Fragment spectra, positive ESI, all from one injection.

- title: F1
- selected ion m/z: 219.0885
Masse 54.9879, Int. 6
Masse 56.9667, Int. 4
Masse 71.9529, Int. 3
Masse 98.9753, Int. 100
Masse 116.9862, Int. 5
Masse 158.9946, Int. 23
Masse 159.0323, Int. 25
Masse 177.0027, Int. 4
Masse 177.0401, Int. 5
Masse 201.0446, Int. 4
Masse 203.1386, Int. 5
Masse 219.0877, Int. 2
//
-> Likely metal adduct ion. tR 5.4 min.

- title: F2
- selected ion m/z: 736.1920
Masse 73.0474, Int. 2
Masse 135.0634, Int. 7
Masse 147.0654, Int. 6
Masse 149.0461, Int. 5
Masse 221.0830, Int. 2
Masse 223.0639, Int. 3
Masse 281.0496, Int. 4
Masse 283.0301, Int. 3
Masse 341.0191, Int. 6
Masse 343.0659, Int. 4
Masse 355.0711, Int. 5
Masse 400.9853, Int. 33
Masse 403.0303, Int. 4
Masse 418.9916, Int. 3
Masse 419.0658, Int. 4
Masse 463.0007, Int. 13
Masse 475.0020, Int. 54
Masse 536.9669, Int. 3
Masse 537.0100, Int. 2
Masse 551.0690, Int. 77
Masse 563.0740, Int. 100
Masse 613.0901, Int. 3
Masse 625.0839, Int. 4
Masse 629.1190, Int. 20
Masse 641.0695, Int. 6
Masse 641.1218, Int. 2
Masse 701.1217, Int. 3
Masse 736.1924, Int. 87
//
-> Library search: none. Tentative formulas, best first: C29H38NO21+ (score 0.32, explains 93%). tR 5.4 min.

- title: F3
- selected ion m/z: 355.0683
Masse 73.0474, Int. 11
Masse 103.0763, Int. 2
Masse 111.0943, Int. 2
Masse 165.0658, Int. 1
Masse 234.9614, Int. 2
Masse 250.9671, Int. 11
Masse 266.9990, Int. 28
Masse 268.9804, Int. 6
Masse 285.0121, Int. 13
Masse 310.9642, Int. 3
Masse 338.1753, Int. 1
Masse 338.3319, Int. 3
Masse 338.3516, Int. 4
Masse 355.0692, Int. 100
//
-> Likely siloxane background ion. tR 5.4 min.

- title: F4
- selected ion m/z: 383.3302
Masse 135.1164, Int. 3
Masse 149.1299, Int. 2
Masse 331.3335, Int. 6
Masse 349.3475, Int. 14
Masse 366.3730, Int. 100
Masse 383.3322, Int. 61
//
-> Best ion formula, uncertain: C27H43O+. This spectrum alone may not be enough to confirm it. Some main peaks are unassigned, so the spectrum may be mixed. tR 5.4 min.

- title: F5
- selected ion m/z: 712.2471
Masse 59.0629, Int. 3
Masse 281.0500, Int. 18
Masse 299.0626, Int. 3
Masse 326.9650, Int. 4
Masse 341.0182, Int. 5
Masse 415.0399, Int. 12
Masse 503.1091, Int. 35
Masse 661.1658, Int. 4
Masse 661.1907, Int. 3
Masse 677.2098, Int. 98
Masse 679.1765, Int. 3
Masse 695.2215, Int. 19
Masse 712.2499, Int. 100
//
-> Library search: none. Tentative formulas, best first: C32H42NO17+ (score 0.28, explains 83%); C38H38N3O11+ (score 0.09, explains 85%). Losses from the precursor: NH3 to 695.2215, H2O + NH3 to 677.2098. tR 5.4 min.

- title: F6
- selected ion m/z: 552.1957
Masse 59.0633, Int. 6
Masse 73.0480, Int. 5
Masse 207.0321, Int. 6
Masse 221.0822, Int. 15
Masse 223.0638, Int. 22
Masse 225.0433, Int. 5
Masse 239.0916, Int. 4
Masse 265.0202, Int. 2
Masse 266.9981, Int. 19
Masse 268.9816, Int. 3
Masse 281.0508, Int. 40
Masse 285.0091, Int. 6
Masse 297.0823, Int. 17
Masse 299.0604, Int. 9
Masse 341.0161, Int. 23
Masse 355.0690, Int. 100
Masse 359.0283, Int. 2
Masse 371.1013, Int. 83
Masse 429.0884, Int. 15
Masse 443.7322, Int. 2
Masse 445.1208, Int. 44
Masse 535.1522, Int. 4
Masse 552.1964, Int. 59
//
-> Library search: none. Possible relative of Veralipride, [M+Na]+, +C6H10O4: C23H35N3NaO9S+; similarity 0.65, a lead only. Formula: undetermined. tR 5.5 min.

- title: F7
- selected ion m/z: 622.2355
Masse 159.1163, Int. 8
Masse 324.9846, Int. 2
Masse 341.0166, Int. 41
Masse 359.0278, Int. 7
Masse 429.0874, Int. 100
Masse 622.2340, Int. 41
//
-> Likely siloxane background ion. tR 5.5 min.

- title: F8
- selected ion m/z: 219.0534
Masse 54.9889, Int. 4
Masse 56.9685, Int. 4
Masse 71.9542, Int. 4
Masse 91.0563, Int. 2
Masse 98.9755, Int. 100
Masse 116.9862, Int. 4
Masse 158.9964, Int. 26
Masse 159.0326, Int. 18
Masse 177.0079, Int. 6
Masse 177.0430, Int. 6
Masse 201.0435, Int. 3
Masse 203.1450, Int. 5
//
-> Likely metal adduct ion. tR 5.6 min.

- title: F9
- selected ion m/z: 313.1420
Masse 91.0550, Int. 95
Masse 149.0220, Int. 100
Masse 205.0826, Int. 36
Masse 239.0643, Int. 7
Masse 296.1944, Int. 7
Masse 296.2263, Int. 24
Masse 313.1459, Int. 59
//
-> The ion is C19H21O4+. This scan alone may not settle the call. tR 5.6 min.

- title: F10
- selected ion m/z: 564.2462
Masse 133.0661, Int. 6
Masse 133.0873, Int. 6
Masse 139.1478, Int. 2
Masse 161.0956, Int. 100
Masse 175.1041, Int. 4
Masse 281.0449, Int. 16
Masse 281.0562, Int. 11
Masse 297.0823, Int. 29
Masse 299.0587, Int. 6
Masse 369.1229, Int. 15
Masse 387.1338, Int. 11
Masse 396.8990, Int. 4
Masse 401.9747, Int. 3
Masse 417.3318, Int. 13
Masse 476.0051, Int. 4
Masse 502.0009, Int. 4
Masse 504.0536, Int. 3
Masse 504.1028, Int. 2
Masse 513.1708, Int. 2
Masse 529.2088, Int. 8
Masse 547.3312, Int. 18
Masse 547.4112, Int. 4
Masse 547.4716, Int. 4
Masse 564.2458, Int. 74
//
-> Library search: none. Tentative formulas, best first: C25H42NO11S+ (score 0.16, explains 66%). tR 5.7 min.

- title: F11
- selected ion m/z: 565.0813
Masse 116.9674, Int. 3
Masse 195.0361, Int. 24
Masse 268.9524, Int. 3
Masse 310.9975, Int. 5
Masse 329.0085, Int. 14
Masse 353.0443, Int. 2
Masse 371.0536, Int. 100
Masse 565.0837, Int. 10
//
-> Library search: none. Tentative formulas, best first: C27H22N2O8PS+ (score 0.12, explains 100%). tR 5.8 min.

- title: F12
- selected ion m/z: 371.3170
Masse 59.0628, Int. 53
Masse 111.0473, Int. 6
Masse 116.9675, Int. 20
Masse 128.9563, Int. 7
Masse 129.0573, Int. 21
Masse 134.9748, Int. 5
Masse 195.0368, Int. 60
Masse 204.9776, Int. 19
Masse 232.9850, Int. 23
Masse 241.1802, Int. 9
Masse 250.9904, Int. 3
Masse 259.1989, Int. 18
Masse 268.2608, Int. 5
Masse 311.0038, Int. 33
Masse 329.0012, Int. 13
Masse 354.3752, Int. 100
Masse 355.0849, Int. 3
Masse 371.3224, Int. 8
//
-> Best ion formula, uncertain: C22H43O4+. This spectrum alone may not be enough to confirm it. Some main peaks are unassigned, so the spectrum may be mixed. tR 5.9 min.

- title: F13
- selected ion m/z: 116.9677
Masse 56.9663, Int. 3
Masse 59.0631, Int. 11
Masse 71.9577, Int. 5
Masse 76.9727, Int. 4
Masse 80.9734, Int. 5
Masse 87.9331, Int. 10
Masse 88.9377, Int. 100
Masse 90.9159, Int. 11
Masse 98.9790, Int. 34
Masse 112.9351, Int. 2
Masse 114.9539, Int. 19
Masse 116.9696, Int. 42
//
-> Likely inorganic or metal-containing ion. tR 6.0 min.

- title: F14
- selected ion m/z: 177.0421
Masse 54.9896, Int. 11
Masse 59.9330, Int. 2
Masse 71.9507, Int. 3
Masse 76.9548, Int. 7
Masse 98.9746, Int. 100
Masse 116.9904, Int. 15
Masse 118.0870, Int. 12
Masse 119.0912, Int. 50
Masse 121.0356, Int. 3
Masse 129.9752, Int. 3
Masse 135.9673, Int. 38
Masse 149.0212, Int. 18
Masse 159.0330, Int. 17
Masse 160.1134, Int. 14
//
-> Likely metal adduct ion. tR 6.0 min.

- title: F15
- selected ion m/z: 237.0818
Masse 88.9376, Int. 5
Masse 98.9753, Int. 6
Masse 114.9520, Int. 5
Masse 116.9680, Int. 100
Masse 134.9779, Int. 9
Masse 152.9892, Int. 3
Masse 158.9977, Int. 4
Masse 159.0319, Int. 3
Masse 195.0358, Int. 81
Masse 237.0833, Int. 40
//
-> Reads as calcium adduct ion (CaC8H21O3S+). tR 6.0 min.

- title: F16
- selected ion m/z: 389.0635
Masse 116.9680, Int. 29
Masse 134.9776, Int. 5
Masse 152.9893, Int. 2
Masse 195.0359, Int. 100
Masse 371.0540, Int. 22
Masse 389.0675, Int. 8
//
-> Possibly a dimer of the ion at 195.0359. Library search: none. Formula: undetermined. Losses from the precursor: H2O to 371.0540. tR 6.0 min.

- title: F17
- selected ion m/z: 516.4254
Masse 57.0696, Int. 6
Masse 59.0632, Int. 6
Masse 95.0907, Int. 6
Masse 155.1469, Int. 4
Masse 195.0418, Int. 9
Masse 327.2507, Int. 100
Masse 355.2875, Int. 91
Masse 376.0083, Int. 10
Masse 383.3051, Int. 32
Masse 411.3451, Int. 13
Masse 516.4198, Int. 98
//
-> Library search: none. Tentative formulas, best first: C29H58NO6+ (score 0.74, explains 70%). If C29H58NO6+: fragment formulas: 411.3451 C25H47O4+, 355.2875 C21H39O4+, 327.2507 C19H35O4+, 57.0696 C4H9+. tR 6.0 min.

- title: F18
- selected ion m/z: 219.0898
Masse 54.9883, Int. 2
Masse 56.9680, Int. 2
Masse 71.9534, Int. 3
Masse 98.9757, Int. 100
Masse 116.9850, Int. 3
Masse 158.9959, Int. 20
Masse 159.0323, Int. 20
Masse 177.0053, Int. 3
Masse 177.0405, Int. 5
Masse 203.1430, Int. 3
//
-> Likely metal adduct ion. tR 6.1 min.

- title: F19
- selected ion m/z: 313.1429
Masse 59.0638, Int. 2
Masse 91.0555, Int. 77 (C7H7+)
Masse 121.0266, Int. 3
Masse 149.0226, Int. 100 (C8H5O3+ loss of C11H16O)
Masse 205.0851, Int. 20 (C12H13O3+ loss of C7H8O)
Masse 217.0126, Int. 2
Masse 239.0668, Int. 6
Masse 239.0740, Int. 4
Masse 269.0146, Int. 3
Masse 295.2101, Int. 6
Masse 296.2013, Int. 2
Masse 313.1431, Int. 25 (C19H21O4+ precursor)
//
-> [M+H]+ of C19H20O4; probably Benzyl butyl phthalate, CCCCOC(=O)c1ccccc1C(=O)OCc1ccccc1 or a near isomer. Likely class: Benzene and substituted derivatives. tR 6.1 min.
Possible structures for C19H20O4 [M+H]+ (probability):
  Benzyl butyl phthalate, CCCCOC(=O)c1ccccc1C(=O)OCc1ccccc1 45%
  not listed 55%

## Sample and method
Sample: run type: standard; method: positive ion mode; material: lipid standards
Project: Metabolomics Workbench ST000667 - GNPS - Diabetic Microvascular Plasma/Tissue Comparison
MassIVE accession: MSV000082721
